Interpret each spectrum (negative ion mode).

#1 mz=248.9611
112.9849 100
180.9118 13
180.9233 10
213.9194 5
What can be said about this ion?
Ion formula probably C10H2O6P-. May be an in-source fragment. The spectrum may be mixed. Elutes at 109 s. Energy setting: 25.

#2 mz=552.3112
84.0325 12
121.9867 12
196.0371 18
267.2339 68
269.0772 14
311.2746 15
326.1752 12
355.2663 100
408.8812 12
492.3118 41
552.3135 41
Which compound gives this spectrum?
Tentatively the lipid LPE 24:6 (C29H48NO7P, [M-H]-). The spectrum may be mixed. Elutes at 109 s. Energy setting: 25.
Fragment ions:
  m/z 552.3135 C29H47NO7P- precursor
  m/z 355.2663 C24H35O2- (C5H12NO5P lost)
  m/z 326.1752 C13H29NO6P-
  m/z 311.2746 C23H35-
  m/z 267.2339 C17H31O2-

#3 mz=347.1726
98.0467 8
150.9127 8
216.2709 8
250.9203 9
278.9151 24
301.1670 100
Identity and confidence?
Ion formula probably C16H27O8-. This scan alone may not settle the call. Elutes at 110 s. Energy setting: 25.
Fragment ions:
  m/z 301.1670 C15H25O6- (CH2O2 lost)

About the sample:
Source: Homo sapiens
MS platform: ABI Sciex 6600 TripleTOF
Study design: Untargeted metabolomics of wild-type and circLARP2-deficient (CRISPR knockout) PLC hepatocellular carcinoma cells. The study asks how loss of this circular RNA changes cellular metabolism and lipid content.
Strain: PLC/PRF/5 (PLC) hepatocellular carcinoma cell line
Genotype: wild type
Material: Cultured cells
Sample: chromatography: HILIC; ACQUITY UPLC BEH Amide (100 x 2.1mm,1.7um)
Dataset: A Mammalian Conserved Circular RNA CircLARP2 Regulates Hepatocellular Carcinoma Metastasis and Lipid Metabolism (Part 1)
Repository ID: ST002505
